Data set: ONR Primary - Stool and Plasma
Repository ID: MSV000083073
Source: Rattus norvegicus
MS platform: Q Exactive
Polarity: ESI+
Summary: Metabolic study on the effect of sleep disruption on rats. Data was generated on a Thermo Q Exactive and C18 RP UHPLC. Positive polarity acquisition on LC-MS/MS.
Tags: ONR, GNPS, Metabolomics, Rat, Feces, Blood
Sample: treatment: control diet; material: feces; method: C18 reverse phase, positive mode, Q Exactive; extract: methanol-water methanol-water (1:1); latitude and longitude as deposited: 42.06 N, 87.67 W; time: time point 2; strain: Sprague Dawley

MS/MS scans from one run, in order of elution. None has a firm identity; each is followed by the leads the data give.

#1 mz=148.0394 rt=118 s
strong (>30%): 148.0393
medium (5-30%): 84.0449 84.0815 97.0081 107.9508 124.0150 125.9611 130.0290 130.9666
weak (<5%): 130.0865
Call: Ion formula C8H6NO2+; adduct and structure open.

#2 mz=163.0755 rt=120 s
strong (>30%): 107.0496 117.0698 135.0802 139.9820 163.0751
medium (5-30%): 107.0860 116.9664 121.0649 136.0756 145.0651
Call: Ion formula C10H11O2+; adduct and structure open.
Assigned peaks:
163.0751 precursor
145.0651 C10H9O+ loss of H2O
135.0802 C9H11O+ loss of CO
121.0649 C8H9O+ loss of C2H2O
117.0698 C9H9+ loss of CH2O2
107.0860 C8H11+ loss of C2O2
107.0496 C7H7O+ loss of C3H4O

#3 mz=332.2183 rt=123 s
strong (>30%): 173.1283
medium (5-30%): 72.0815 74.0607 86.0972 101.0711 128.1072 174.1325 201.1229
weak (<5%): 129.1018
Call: C15H30N3O5+; most likely C15H29N3O5 as [M+H]+. No structure assigned.
Assigned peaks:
201.1229 C9H17N2O3+
173.1283 C8H17N2O2+
129.1018 C6H13N2O+
128.1072 C7H14NO+
101.0711 C4H9N2O+
86.0972 C5H12N+
74.0607 C3H8NO+
72.0815 C4H10N+
Structure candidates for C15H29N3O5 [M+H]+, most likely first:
Thr-Val-Leu, CC(C)CC(NC(=O)C(NC(=O)C(N)C(C)O)C(C)C)C(=O)O: 0.21
Thr-Val-Ile, CCC(C)C(NC(=O)C(NC(=O)C(N)C(C)O)C(C)C)C(=O)O: 0.09
other: 0.70

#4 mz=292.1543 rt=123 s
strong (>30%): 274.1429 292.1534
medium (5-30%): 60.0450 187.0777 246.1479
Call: C16H22NO4+; most likely C16H21NO4 as [M+H]+. No structure assigned.

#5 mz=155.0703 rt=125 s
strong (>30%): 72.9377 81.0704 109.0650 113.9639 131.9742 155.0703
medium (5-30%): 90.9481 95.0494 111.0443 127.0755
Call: Ion formula C8H11O3+; adduct and structure open. Much of the strong signal is not assigned to this ion.

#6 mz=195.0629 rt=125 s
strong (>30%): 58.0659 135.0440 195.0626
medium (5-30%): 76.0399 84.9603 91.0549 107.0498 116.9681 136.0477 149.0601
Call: Tentative composition C8H12NaO4+. Another ion of the same compound would help confirm this.
Assigned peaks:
195.0626 precursor
135.0440 C8H7O2+ loss of H5NaO2
107.0498 C7H7O+ loss of CH5NaO3
91.0549 C7H7+

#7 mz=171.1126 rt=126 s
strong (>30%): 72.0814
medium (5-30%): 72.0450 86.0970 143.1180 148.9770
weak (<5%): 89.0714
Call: C8H15N2O2+; most likely C8H14N2O2 as [M+H]+. No structure assigned.
Assigned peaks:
143.1180 C7H15N2O+ loss of CO
89.0714 C3H9N2O+ loss of C5H6O
86.0970 C5H12N+ loss of C3H3NO2
72.0814 C4H10N+ loss of C4H5NO2
72.0450 C3H6NO+ loss of C5H9NO
Structure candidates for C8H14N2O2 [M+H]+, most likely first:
2-methyl-5-propan-2-yl-2,5-dihydropyrazine-3,6-diol, CC1N=C(O)C(C(C)C)N=C1O: 0.35
other: 0.65

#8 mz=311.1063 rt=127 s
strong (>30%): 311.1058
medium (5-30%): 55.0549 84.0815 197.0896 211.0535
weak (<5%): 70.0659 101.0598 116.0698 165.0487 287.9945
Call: Precursor loses C6H10O4 to 165.0487. Fragments with one fitting formula: 101.0598 C5H9O2+.
